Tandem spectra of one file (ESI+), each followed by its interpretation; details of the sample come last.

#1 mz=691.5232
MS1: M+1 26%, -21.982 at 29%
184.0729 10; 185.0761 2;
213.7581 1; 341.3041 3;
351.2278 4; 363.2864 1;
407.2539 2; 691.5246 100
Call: No confident match or formula. Retention time: 747 s. Collision energy 25.

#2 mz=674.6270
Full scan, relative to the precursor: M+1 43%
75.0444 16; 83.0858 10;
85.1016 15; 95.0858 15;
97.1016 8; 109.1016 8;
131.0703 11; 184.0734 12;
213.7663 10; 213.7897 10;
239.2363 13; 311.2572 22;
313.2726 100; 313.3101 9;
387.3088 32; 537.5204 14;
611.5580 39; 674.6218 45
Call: Low-mass fragments fit 95.0858 C7H11+, 85.1016 C6H13+, 75.0444 C3H7O2+. Retention time: 752 s. Collision energy 25.

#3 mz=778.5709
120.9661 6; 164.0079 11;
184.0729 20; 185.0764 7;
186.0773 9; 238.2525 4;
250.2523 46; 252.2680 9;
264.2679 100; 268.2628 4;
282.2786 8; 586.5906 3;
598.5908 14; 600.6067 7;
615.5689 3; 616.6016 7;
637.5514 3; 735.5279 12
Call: Likely the lipid PE O-38:3 (C43H82NO7P, [M+Na]+). This ion alone may not settle the call. Confidence 0.90. The spectrum may be mixed. Retention time: 752 s. Collision energy 25.

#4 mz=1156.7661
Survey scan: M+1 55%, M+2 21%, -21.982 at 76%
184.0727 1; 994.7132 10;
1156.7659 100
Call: Ion C60H111NNaO18+, likely [M+Na]+ of C60H111NO18; structure open. Likely class: Sphingolipids. Confidence 0.72. Retention time: 753 s. Collision energy 25.
Candidates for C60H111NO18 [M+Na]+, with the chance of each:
- CCCCCCCCC=CCCCCCCCCCCCCCC(=O)NC(COC1OC(CO)C(OC2OC(CO)C(OC3OC(CO)C(O)C(O)C3O)C(O)C2O)C(O)C1O)C(O)C=CCCCCCCCCCCCCC: 0.07
- iGb3Cer d18:1/24:1, CCCCCCCCC=CCCCCCCCCCCCCCC(=O)NC(COC1OC(CO)C(OC2OC(CO)C(O)C(OC3OC(CO)C(O)C(O)C3O)C2O)C(O)C1O)C(O)C=CCCCCCCCCCCCCC: 0.06
- something else: 0.87

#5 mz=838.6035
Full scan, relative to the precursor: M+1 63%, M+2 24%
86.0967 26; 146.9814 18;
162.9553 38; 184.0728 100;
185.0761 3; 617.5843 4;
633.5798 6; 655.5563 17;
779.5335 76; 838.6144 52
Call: Precursor loses C3H9N to 779.5335. Low-mass fragments fit 86.0967 C5H12N+. Retention time: 753 s. Collision energy 25.

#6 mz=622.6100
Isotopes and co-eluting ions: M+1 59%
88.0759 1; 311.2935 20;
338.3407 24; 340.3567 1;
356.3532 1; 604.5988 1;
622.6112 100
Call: Composition C40H80NO3+; not identified further. Retention time: 753 s. Collision energy 25.

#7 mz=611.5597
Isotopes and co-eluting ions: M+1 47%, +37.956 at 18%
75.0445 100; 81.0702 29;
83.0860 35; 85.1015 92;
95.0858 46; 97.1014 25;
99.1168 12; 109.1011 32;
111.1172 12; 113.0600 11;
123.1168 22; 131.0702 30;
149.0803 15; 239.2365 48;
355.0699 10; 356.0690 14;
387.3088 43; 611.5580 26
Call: Tentative composition C38H75O5+. Confidence 0.89. Retention time: 754 s. Collision energy 25.

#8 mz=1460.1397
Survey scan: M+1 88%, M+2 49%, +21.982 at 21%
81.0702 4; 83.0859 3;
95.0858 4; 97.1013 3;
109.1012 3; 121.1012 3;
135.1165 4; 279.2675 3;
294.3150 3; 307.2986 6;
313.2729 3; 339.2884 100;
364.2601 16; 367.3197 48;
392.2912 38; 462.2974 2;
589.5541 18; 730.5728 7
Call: Composition C82H161N2O14P2+; not identified further. This ion alone may not settle the call. Retention time: 754 s. Collision energy 25.

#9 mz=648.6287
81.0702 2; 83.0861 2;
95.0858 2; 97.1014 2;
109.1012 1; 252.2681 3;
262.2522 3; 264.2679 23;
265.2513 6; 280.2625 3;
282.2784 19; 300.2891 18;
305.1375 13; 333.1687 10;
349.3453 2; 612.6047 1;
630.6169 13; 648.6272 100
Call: Likely the lipid Cer 42:1;O3 (C42H83NO4, [M+H-H2O]+). Confidence 0.76. The spectrum may be mixed. Retention time: 755 s. Collision energy 25.

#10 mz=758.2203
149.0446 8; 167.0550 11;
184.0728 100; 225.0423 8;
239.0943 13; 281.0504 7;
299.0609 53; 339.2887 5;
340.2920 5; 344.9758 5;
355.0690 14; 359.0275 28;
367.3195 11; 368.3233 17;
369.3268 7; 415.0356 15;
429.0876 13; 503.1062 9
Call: Reads as siloxane background ion. Confidence 0.95. The spectrum may be mixed. Retention time: 755 s. Collision energy 25.

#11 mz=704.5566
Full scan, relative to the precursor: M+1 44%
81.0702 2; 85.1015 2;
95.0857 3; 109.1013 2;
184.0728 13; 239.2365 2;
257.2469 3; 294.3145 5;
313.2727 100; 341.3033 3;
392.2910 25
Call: Tentatively the lipid PE O-34:1 (C39H78NO7P, [M+H]+). Retention time: 755 s. Collision energy 25.

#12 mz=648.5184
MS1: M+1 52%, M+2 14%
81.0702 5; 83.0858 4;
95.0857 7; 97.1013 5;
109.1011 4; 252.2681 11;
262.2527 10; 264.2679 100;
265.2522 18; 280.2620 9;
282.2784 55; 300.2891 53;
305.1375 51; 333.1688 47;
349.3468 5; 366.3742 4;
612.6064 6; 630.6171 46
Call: Tentative composition C39H70NO6+. Confidence 0.74. Retention time: 755 s. Collision energy 25.

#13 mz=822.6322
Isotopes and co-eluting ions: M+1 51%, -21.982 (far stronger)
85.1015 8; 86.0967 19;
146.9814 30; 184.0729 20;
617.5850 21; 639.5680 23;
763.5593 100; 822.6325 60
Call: Tentatively the lipid PC O-38:2 (C46H90NO7P, [M+Na]+). Confidence 0.63. Retention time: 756 s. Collision energy 25.

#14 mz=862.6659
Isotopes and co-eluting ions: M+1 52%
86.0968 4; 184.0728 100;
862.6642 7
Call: Tentative composition C51H93NO7P+. Likely class: Glycerophospholipids. Confidence 0.88. Retention time: 756 s. Collision energy 25.

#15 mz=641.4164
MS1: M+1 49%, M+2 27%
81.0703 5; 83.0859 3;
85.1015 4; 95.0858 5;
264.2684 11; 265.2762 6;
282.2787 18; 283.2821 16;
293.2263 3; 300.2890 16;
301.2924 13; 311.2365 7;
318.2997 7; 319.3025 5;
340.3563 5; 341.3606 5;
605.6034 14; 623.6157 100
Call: Composition C37H62KO6+; not identified further. This ion alone may not settle the call. Some main peaks are unassigned, so the spectrum may be mixed. Retention time: 758 s. Collision energy 25.

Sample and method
Source: Homo sapiens
Instrument: ABI Sciex 6600 TripleTOF
Strain: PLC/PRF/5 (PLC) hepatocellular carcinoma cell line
Material: Cultured cells
Genotype: circLARP2 knockout
Sample: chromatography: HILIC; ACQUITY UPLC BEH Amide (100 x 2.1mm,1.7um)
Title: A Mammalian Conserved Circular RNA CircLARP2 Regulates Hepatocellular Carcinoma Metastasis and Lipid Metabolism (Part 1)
